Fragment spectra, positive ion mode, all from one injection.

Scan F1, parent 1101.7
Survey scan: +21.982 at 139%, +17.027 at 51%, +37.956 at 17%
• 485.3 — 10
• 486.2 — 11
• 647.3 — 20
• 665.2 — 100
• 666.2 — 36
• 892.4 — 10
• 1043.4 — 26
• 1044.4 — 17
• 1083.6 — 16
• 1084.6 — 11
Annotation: [M+H]+ of C60H92N8O11; a weak lead is Aureobasidin A, CCC(C)C1NC(=O)C2CCCN2C(=O)C(Cc2ccccc2)N(C)C(=O)C(Cc2ccccc2)NC(=O)C(C(C)C)N(C)C(=O)C(C(C)CC)OC(=O)C(C(C)(C)O)N(C)C(=O)C(CC(C)C)NC(=O)C(C(C)C)N(C)C1=O or something close to it. RT 10.6 min. Collision energy 35.

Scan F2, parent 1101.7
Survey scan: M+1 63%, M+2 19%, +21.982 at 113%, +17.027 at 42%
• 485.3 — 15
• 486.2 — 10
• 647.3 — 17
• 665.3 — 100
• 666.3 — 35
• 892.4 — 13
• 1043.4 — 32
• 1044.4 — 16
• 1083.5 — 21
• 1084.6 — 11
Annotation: [M+H]+ of C60H92N8O11; a weak lead is Aureobasidin A, CCC(C)C1NC(=O)C2CCCN2C(=O)C(Cc2ccccc2)N(C)C(=O)C(Cc2ccccc2)NC(=O)C(C(C)C)N(C)C(=O)C(C(C)CC)OC(=O)C(C(C)(C)O)N(C)C(=O)C(CC(C)C)NC(=O)C(C(C)C)N(C)C1=O or something close to it. RT 10.1 min. Collision energy 35.
Candidates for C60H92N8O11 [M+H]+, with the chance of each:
  Aureobasidin A, CCC(C)C1NC(=O)C2CCCN2C(=O)C(Cc2ccccc2)N(C)C(=O)C(Cc2ccccc2)NC(=O)C(C(C)C)N(C)C(=O)C(C(C)CC)OC(=O)C(C(C)(C)O)N(C)C(=O)C(CC(C)C)NC(=O)C(C(C)C)N(C)C1=O (0.56)
  none of these (0.44)

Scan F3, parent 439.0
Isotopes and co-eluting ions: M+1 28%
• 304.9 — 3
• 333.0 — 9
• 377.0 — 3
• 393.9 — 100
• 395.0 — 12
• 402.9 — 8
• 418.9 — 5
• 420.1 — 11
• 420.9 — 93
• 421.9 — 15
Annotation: Likely inorganic or metal-containing ion. RT 10.6 min. Collision energy 35.

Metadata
Listed for the study as a whole: Arabidopsis thaliana, blank sample
Acquired on: LTQ-FT (Thermo Fisher Scientific)
This injection: genotype: wild-type; tissue: leaf; ecotype: Col-0; organism: Arabidopsis thaliana
Dataset: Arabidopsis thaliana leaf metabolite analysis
